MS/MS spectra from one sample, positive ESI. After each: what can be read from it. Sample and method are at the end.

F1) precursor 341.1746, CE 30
strong (>30%): 173.096 [C12H13O+] 299.061
medium (5-30%): 59.939 81.071 [C6H9+] 83.086 [C6H11+] 92.102 135.080 [C9H11O+]
Interpretation: Tentatively Bisphenol A diglycidyl ether, CC(C)(c1ccc(OCC2CO2)cc1)c1ccc(OCC2CO2)cc1 (C21H24O4, [M+H]+). (p = 0.58) The spectrum may be mixed. Retention 3.8 min.
Candidates, with the chance of each: Bisphenol A diglycidyl ether, CC(C)(c1ccc(OCC2CO2)cc1)c1ccc(OCC2CO2)cc1 as [M+H]+: 58% | C#CCOc1ccc(C(C)(C)c2ccc(OCC(O)CO)cc2)cc1 as [M+H]+: 5% | Bisphenol A (2,3-dihydroxypropyl) glycidyl ether, CC(C)(c1ccc(OCC(O)CO)cc1)c1ccc(OCC2CO2)cc1 as [M+H-H2O]+: 5% | not listed: 32%

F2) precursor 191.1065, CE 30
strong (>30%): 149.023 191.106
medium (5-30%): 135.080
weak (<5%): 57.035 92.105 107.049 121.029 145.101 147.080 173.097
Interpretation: Composition C12H15O2+; not identified further. This ion alone may not settle the call. Some main peaks are unassigned, so the spectrum may be mixed. Retention 3.8 min.

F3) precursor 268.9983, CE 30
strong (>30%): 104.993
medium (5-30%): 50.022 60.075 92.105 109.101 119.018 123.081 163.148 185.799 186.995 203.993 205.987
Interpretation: Likely salt cluster ion: C6H9O6Na4+. This scan alone may not settle the call. (p = 0.95) The spectrum may be mixed. Retention 3.8 min.

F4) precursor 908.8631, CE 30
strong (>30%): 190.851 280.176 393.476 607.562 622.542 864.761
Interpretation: Composition C57H114NO6+; not identified further. Some main peaks are unassigned, so the spectrum may be mixed. Retention 3.8 min.

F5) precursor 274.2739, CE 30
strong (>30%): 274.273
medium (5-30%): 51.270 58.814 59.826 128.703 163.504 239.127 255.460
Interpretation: Best ion formula, uncertain: C16H36NO2+. This scan alone may not settle the call. The spectrum may be mixed. Retention 3.8 min.

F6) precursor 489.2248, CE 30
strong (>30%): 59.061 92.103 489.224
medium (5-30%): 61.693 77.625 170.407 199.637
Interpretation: Composition C28H34NaO6+; not identified further. This ion alone may not settle the call. Some main peaks are unassigned, so the spectrum may be mixed. Retention 3.8 min.

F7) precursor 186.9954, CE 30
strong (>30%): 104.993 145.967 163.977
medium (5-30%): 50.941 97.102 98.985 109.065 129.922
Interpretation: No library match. No confident formula. The spectrum may be mixed. Retention 3.8 min.

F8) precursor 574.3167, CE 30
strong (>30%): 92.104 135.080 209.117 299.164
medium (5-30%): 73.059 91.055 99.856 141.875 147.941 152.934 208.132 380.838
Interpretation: Composition C35H44NO6+; not identified further. This scan alone may not settle the call. Some main peaks are unassigned, so the spectrum may be mixed. Retention 3.9 min.

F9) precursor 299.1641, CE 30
strong (>30%): 225.127 [C16H17O+]
medium (5-30%): 68.896 68.934 91.054 [C7H7+] 92.105 281.181 299.164 [C19H23O3+ precursor]
Interpretation: Best ion formula, uncertain: C19H23O3+. (p = 0.73) The spectrum may be mixed. Retention 3.9 min.

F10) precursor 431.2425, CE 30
strong (>30%): 135.080 [C9H11O+] 209.117 [C12H17O3+]
medium (5-30%): 59.061 92.102 97.121 161.096 [C11H13O+] 173.097 [C12H13O+] 191.106 353.377
Interpretation: C25H35O6+; most likely C25H34O6 as [M+H]+. No structure assigned. (p = 0.76). Retention 3.9 min.

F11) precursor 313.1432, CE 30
strong (>30%): 91.055 [C7H7+]
medium (5-30%): 92.103 97.102 [C7H13+] 149.023 [C8H5O3+] 152.874 213.175 237.040 283.353
Interpretation: [M+H]+ of C19H20O4; a weak lead is Benzyl butyl phthalate, CCCCOC(=O)c1ccccc1C(=O)OCc1ccccc1 or something close to it. Class: Benzene and substituted derivatives. This scan alone may not settle the call. (p = 0.67) The spectrum may be mixed. Retention 3.9 min.
Candidates for C19H20O4 [M+H]+, with the chance of each: Benzyl butyl phthalate, CCCCOC(=O)c1ccccc1C(=O)OCc1ccccc1: 67% | not listed: 33%

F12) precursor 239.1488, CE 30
strong (>30%): 89.060 [C4H9O2+] 102.128
medium (5-30%): 51.016 91.055 [C7H7+] 111.080 [C7H11O+] 131.050 133.086 [C6H13O3+] 151.950 161.096
Interpretation: Tentatively pentaethylene glycol, OCCOCCOCCOCCOCCO (C10H22O6, [M+H]+). (p = 0.69) The spectrum may be mixed. Retention 3.9 min.
Candidates for C10H22O6 [M+H]+, with the chance of each: pentaethylene glycol, OCCOCCOCCOCCOCCO: 69% | not listed: 31%

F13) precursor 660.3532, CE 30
strong (>30%): 135.080 [C9H11O+] 191.107 [C12H15O2+] 209.117 [C12H17O3+]
medium (5-30%): 80.109 361.319 512.939 585.774
Interpretation: Best ion formula, uncertain: C39H50NO8+. This ion alone may not settle the call. (p = 0.64). Retention 3.9 min.

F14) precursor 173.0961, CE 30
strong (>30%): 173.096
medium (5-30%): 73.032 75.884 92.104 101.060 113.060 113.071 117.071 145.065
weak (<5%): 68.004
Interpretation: Best ion formula, uncertain: C12H13O+. Possibly formed in the source. The spectrum may be mixed. Retention 3.9 min.

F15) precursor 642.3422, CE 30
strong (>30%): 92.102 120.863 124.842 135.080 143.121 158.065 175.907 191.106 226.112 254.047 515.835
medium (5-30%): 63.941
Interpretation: Best ion formula, uncertain: C39H48NO7+. Some main peaks are unassigned, so the spectrum may be mixed. Retention 3.9 min.

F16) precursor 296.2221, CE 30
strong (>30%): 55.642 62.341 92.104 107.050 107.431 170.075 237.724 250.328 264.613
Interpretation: Best ion formula, uncertain: C17H30NO3+. This scan alone may not settle the call. Some main peaks are unassigned, so the spectrum may be mixed. Retention 3.9 min.

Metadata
Organism: Homo sapiens
Mass spectrometer: Thermo Q Exactive Orbitrap
Extract: MeOH:MeCN:H2O (5:3:2)
Method: lipidomics, positive mode
Material: cultured CD34+-derived reticulocytes
Project: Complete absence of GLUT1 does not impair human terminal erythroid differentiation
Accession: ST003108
